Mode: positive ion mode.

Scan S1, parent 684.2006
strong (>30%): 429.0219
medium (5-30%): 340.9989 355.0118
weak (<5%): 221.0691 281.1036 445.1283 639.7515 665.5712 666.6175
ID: Reads as siloxane background ion. A better scan would help confirm this. Confidence 0.93. tR 103 s.

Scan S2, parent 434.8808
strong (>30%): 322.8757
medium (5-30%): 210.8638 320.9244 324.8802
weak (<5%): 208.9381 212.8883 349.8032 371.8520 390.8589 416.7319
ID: Reads as inorganic or metal-containing ion. Confidence 0.80. tR 105 s.

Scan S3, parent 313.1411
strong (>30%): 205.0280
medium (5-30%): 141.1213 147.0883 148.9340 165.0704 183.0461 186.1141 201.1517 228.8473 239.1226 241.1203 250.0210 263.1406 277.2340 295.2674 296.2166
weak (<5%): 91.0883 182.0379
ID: Tentative composition C19H21O4+. A better scan would help confirm this. Some main peaks are unassigned, so the spectrum may be mixed. tR 108 s.

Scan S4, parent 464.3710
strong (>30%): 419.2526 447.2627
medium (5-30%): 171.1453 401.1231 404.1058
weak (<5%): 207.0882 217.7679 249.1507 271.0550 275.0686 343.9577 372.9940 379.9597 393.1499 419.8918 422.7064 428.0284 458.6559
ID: Tentative composition C28H50NO4+. A better scan would help confirm this. Some main peaks are unassigned, so the spectrum may be mixed. tR 110 s.

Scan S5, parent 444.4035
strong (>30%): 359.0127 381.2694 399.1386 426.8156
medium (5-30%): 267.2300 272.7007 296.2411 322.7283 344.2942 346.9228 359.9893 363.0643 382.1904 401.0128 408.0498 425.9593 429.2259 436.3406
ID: Tentative composition C26H54NO4+. A better scan would help confirm this. Some main peaks are unassigned, so the spectrum may be mixed. tR 118 s.

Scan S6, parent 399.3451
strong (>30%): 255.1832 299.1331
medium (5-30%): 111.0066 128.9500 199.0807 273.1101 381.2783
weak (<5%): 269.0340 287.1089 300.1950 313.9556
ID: Composition C24H47O4+; not identified further. A better scan would help confirm this. Some main peaks are unassigned, so the spectrum may be mixed. tR 122 s.

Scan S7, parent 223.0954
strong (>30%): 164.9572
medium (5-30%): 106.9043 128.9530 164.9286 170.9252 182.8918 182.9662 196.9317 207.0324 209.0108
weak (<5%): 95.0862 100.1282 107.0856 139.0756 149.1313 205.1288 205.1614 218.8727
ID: Tentative composition C12H15O4+. Another ion of the same compound would help confirm this. Some main peaks are unassigned, so the spectrum may be mixed. tR 129 s.

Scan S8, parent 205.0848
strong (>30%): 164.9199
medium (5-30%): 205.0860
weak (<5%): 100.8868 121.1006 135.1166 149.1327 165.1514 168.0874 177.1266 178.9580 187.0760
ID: Reads as inorganic or metal-containing ion. Confidence 0.80. tR 130 s.

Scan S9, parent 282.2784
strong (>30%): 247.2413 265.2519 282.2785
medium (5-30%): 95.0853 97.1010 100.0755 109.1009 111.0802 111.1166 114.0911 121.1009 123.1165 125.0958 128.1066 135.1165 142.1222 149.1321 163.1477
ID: A weak lead: FA 18:1 amide, C18H35NO, [M+H]+. Confidence 0.53. tR 136 s.
Peaks:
- 282.2785 = C18H36NO+ (precursor)
- 265.2519 = C18H33O+ (NH3 lost)
- 247.2413 = C18H31+ (H2O + NH3 lost)
- 149.1321 = C11H17+
- 142.1222 = C8H16NO+
- 135.1165 = C10H15+
- 128.1066 = C7H14NO+
- 125.0958 = C8H13O+
- 123.1165 = C9H15+
- 121.1009 = C9H13+
- 114.0911 = C6H12NO+
- 111.1166 = C8H15+
- 111.0802 = C7H11O+
- 109.1009 = C8H13+
- 100.0755 = C5H10NO+
- 97.1010 = C7H13+
- 95.0853 = C7H11+

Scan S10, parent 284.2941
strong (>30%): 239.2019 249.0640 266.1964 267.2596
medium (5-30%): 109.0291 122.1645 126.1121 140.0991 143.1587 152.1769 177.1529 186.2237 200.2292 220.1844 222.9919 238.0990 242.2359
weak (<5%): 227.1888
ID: Tentative composition C18H38NO+. Some main peaks are unassigned, so the spectrum may be mixed. tR 138 s.

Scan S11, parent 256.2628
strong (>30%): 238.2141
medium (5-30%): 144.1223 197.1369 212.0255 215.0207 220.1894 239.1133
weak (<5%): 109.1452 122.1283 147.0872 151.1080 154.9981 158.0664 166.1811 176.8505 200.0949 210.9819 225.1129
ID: Tentative composition C16H34NO+. A better scan would help confirm this. Some main peaks are unassigned, so the spectrum may be mixed. tR 139 s.

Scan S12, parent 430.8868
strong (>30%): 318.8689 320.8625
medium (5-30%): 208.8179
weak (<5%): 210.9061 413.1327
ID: Reads as inorganic or metal-containing ion. Confidence 0.80. tR 141 s.

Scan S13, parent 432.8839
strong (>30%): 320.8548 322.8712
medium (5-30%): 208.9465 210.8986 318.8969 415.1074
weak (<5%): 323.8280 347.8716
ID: Reads as inorganic or metal-containing ion. A better scan would help confirm this. Confidence 0.78. tR 142 s.

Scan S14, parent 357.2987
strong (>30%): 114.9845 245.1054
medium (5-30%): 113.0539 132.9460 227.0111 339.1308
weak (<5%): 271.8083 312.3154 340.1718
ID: Composition C21H41O4+; not identified further. A better scan would help confirm this. Some main peaks are unassigned, so the spectrum may be mixed. tR 145 s.

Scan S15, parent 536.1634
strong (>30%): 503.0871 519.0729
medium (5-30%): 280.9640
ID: Reads as siloxane background ion. A better scan would help confirm this. Confidence 0.93. tR 146 s.

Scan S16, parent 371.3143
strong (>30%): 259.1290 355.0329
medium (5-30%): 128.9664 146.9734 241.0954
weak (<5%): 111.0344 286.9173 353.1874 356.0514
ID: Composition C22H43O4+; not identified further. A better scan would help confirm this. Some main peaks are unassigned, so the spectrum may be mixed. tR 148 s.

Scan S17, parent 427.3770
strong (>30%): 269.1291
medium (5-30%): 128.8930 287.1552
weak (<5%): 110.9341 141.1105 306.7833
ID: Composition C26H51O4+; not identified further. A better scan would help confirm this. Some main peaks are unassigned, so the spectrum may be mixed. tR 154 s.

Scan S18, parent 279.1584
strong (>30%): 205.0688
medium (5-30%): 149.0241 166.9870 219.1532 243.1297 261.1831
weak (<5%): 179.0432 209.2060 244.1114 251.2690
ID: Tentative composition C16H23O4+. A better scan would help confirm this. Some main peaks are unassigned, so the spectrum may be mixed. tR 156 s.

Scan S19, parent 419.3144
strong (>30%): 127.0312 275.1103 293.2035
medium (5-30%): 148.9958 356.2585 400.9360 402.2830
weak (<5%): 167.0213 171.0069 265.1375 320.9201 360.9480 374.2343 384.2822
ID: Tentative composition C26H43O4+. A better scan would help confirm this. Some main peaks are unassigned, so the spectrum may be mixed. tR 157 s.

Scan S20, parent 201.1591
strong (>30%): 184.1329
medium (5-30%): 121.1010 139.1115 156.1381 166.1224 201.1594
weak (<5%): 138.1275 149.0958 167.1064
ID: [M+H]+ of C10H20N2O2; a weak lead is decanediamide, NC(=O)CCCCCCCCC(N)=O or something close to it. Likely class: Fatty Acyls. Confidence 0.50. tR 172 s.
Peaks:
- 201.1594 = C10H21N2O2+ (precursor)
- 184.1329 = C10H18NO2+ (NH3 lost)
- 166.1224 = C10H16NO+ (H2O + NH3 lost)
- 156.1381 = C9H18NO+ (CH3NO lost)
- 139.1115 = C9H15O+ (CH6N2O lost)
- 121.1010 = C9H13+ (CH8N2O2 lost)
Possible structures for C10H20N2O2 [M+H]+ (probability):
- decanediamide, NC(=O)CCCCCCCCC(N)=O 0.38
- 2-methylnonanediamide, CC(CCCCCCC(N)=O)C(N)=O 0.03
- none of these 0.59

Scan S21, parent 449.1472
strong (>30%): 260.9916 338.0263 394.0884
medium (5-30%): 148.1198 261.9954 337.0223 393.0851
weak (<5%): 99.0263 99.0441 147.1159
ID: Tentative composition C19H31O8P2+. A better scan would help confirm this. Some main peaks are unassigned, so the spectrum may be mixed. tR 173 s.

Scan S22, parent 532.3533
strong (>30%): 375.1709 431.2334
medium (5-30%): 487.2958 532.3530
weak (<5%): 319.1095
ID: Neutral losses: C2H7N to 487.2958. Formula candidates: C31H51NO4P+ 0.26. tR 180 s.

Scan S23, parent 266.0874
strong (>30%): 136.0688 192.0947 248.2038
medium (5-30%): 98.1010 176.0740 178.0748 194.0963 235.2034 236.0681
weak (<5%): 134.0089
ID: Composition C10H12N5O4+; not identified further. A better scan would help confirm this. Some main peaks are unassigned, so the spectrum may be mixed. tR 198 s.

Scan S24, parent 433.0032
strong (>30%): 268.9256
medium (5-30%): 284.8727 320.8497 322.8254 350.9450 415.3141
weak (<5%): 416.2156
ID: Reads as inorganic or metal-containing ion. Confidence 0.65. tR 204 s.

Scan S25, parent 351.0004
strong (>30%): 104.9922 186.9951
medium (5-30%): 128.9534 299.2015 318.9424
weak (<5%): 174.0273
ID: Likely salt cluster ion: C8H12O8Na5+. Confidence 0.97. tR 205 s.

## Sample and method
Sample origin: Mus musculus
MS platform: LTQ Orbitrap Velos
Treatment: mock (PBS)
Strain: C57BL/6J
Method: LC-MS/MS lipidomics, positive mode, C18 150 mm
Time: 1 days
Material: brain cortex
Extract: MPLEx chloroform/methanol, lipid phase
Dataset: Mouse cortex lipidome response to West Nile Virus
